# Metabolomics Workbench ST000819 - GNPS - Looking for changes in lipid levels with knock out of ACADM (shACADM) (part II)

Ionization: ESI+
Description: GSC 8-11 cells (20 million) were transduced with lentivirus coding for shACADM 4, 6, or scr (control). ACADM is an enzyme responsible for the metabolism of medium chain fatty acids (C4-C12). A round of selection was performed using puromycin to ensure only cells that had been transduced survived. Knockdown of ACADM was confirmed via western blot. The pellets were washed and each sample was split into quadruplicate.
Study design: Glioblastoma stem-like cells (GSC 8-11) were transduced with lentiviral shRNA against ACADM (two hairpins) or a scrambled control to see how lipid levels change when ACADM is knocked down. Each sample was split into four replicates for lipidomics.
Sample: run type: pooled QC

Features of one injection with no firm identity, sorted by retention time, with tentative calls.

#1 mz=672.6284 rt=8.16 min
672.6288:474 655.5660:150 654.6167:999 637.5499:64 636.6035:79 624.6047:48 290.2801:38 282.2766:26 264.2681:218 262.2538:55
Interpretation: Ion C44H82NO3+, likely [M+H]+ of C44H81NO3; structure open. Confidence 0.95.
Annotated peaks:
  672.6288: C44H82NO3+ precursor
  654.6167: C44H80NO2+ (loss of H2O)
  624.6047: C43H78NO+ (loss of CH4O2)
  264.2681: C18H34N+
  262.2538: C18H32N+

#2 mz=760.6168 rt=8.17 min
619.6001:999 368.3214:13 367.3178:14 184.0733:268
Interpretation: Best ion formula, uncertain: C43H87NO7P+. Confidence 0.81.
Annotated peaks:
  619.6001: C41H79O3+
  184.0733: C5H15NO4P+

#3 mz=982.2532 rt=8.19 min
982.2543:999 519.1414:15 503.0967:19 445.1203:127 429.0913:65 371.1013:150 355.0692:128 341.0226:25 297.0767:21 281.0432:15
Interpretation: Likely siloxane background ion. Confidence 0.95.

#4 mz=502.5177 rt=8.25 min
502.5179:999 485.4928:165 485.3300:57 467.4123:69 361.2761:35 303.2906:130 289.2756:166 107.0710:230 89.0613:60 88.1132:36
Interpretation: Precursor loses NH3 to 485.4928. Low-mass fragments fit 107.0710 C4H11O3+. No confident formula. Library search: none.

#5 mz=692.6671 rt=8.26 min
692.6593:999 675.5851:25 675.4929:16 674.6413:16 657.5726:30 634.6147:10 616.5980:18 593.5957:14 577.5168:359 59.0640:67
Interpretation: Likely inorganic or metal-containing ion. Confidence 0.80.

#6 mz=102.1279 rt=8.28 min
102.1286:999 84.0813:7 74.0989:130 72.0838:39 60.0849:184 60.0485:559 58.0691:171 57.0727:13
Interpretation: Best ion formula, uncertain: C6H16N+. Much of the strong signal is not assigned to this ion.

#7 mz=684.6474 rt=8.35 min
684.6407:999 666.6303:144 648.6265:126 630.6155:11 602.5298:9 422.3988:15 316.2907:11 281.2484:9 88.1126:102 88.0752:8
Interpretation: Precursor loses 2 H2O to 648.6265. Low-mass fragments fit 88.1126 C5H14N+, 88.0752 C4H10NO+. No confident formula. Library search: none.

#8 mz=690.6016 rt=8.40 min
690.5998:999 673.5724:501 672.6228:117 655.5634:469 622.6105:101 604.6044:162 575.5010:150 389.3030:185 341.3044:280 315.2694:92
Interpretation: Composition C43H80NO5+; not identified further. Confidence 1.00.
Annotated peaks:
  690.5998: C43H80NO5+ precursor
  655.5634: C43H75O4+ (loss of H2O + NH3)
  604.6044: C40H78NO2+ (loss of C3H2O3)
  575.5010: C37H67O4+
  389.3030: C25H41O3+
  341.3044: C21H41O3+
  315.2694: C22H35O+

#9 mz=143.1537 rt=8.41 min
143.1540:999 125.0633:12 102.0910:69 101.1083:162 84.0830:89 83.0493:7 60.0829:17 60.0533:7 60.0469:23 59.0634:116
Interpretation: Best ion formula, uncertain: C8H19N2+. This spectrum alone may not be enough to confirm it.

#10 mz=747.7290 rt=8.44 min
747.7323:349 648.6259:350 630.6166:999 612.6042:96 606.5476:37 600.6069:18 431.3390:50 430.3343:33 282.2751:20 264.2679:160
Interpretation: A weak lead: Cer 48:3;O2, C48H91NO3, [M+NH4]+. Confidence 0.64.
Annotated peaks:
  747.7323: C48H95N2O3+ precursor
  648.6259: C42H82NO3+ (loss of C6H13N)
  630.6166: C42H80NO2+
  264.2679: C18H34N+

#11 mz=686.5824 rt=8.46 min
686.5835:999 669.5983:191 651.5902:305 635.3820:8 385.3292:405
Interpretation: Composition C42H81KNO3+; not identified further. Another ion of the same compound would help confirm this.

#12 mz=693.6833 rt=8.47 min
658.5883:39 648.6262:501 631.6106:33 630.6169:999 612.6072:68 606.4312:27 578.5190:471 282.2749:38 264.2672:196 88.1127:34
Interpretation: Likely inorganic or metal-containing ion. Confidence 0.80.

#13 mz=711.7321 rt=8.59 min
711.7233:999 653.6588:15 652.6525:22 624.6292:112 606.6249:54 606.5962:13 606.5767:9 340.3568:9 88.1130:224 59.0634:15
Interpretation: Low-mass fragments fit 88.1130 C5H14N+. Formula candidates: C45H95N2O3+ 0.18. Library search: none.

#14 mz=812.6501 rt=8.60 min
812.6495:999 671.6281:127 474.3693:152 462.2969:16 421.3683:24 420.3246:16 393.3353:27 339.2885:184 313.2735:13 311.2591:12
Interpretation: A weak lead: PE O-42:3, C47H90NO7P, [M+H]+. Confidence 0.56.
Annotated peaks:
  812.6495: C47H91NO7P+ precursor
  474.3693: C26H53NO4P+
  462.2969: C23H45NO6P+
  421.3683: C27H49O3+
  393.3353: C25H45O3+
  339.2885: C21H39O3+
  313.2735: C19H37O3+
  311.2591: C19H35O3+

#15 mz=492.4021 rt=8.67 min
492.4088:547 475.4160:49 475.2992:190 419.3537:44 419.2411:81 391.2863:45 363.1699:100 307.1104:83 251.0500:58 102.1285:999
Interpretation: Low-mass fragments fit 102.1285 C6H16N+. Formula candidates: C30H54NO4+ 0.21. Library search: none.
